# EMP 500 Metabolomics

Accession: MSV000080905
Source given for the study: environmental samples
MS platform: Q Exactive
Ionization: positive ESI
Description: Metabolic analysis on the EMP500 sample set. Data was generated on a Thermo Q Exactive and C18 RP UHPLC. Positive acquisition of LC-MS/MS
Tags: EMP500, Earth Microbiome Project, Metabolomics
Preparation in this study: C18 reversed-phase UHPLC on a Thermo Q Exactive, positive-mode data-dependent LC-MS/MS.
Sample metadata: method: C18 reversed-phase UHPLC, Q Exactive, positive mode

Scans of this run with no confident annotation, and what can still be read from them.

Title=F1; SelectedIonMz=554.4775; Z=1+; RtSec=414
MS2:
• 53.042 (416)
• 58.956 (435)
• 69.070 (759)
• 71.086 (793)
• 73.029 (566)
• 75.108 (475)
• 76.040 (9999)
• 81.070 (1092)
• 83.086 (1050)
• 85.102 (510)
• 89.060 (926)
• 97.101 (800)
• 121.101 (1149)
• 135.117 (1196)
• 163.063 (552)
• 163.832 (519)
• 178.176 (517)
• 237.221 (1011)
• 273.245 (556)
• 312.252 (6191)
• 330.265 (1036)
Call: Fragments: 312.252 C18H34NO3+, 135.117 C10H15+, 121.101 C9H13+, 83.086 C6H11+, 81.070 C6H9+, 76.040 C2H6NO2+. Tentatively CC(C)CCCCCCCCCCCC(=O)OC(CCCCCCCCCCC(C)C)CC(=O)NCC(=O)O or a related isomer (C33H63NO5, [M+H]+). Class: Carboxylic acids and derivatives.
Ranked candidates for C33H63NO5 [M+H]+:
- CC(C)CCCCCCCCCCCC(=O)OC(CCCCCCCCCCC(C)C)CC(=O)NCC(=O)O: 18%
- Topostin B-553, CCCCCCCCCCCCCC(CC(=O)NCC(=O)O)OC(=O)CCCCCCCCCCCC(C)C: 11%
- NAGly 15:0/16:0, CCCCCCCCCCCCCCC(=O)OC(CCCCCCCC)CCCCCCC(=O)NCC(=O)O: 4%
- something else: 67%

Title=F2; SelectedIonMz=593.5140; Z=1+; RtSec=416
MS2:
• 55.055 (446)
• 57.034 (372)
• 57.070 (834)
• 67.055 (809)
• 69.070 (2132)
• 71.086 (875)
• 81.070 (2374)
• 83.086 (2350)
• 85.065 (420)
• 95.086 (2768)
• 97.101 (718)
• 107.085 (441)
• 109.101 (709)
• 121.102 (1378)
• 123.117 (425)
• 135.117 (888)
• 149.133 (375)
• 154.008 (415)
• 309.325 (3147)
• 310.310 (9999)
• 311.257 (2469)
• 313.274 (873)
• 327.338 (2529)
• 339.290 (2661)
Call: Main product ions: 339.290 C21H39O3+, 311.257 C19H35O3+, 95.086 C7H11+, 83.086 C6H11+, 81.070 C6H9+, 69.070 C5H9+. Best ion formula, uncertain: C37H69O5+.

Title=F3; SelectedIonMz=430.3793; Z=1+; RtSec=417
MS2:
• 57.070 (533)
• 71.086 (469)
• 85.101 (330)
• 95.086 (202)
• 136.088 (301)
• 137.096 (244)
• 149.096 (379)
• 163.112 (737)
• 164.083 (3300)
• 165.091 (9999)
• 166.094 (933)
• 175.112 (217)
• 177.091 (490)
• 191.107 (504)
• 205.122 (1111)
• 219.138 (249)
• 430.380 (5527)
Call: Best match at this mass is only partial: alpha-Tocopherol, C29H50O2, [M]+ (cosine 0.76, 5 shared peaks). Small ions: 57.070 C4H9+.

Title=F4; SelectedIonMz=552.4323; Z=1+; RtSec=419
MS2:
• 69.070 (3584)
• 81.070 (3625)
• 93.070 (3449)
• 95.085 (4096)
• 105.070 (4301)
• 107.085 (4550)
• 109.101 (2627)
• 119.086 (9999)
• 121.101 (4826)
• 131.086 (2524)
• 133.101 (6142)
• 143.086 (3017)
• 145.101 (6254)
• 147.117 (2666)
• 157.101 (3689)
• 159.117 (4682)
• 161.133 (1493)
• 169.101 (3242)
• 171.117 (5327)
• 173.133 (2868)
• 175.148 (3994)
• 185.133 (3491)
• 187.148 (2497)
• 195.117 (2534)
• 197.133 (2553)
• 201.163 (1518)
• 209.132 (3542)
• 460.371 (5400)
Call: Small ions: 171.117 C13H15+, 159.117 C12H15+, 145.101 C11H13+, 133.101 C10H13+, 121.101 C9H13+, 119.086 C9H11+, 107.085 C8H11+, 105.070 C8H9+.

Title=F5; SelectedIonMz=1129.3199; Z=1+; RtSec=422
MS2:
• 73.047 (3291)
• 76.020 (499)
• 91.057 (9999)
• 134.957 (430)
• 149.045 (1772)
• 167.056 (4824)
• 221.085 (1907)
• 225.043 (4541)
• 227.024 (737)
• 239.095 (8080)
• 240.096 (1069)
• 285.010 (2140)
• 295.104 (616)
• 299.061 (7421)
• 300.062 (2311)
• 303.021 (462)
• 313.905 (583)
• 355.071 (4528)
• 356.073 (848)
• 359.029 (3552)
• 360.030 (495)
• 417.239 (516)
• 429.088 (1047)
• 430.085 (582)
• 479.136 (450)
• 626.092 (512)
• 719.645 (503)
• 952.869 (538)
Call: Likely siloxane background ion.

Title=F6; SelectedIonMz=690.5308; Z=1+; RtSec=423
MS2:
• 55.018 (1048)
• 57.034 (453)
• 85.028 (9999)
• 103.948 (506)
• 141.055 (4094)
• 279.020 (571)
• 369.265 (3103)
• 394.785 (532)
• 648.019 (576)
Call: Peaks explained: 141.055 C7H9O3+, 85.028 C4H5O2+. Best ion formula, uncertain: C41H72NO7+.
Ranked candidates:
- CCC(CCCNC(=O)OC1CCC2(C)C(=CCC3C2CCC2(C)C(C(C)CCCC(C)C)CCC32)C1)COC1OC(C)C(O)C(O)C1O as [M+H]+: 12%
- Bacteriohopanetetrol glucosamine, CC(CCC(O)C(O)C(O)COC1OC(CO)C(O)C(O)C1N)C1CCC2(C)C1CCC1(C)C2CCC2C3(C)CCCC(C)(C)C3CCC21C as [M+H-H2O]+: 3%
- something else: 85%

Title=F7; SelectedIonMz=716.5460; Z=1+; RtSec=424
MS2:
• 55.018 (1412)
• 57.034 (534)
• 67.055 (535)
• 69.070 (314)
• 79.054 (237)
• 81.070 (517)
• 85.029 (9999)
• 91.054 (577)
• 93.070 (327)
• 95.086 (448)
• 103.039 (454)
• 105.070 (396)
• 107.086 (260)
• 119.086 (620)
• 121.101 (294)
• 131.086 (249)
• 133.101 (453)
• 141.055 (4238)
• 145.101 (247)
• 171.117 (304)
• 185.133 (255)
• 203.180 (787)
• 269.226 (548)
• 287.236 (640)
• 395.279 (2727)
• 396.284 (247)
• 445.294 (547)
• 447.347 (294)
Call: Small ions: 119.086 C9H11+, 91.054 C7H7+, 85.029 C4H5O2+, 81.070 C6H9+, 67.055 C5H7+, 57.034 C3H5O+, 55.018 C3H3O+.

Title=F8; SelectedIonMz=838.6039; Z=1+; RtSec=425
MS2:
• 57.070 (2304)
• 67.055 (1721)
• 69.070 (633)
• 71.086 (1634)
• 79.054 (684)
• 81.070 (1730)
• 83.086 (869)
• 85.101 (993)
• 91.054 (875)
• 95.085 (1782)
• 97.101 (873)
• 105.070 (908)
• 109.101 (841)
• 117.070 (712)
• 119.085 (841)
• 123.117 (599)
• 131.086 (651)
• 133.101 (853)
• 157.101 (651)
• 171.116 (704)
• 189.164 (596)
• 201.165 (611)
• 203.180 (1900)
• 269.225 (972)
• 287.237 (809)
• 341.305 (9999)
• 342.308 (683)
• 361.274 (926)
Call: Assigned ions: 341.305 C21H41O3+, 57.070 C4H9+. Best ion formula, uncertain: C47H84NO11+.
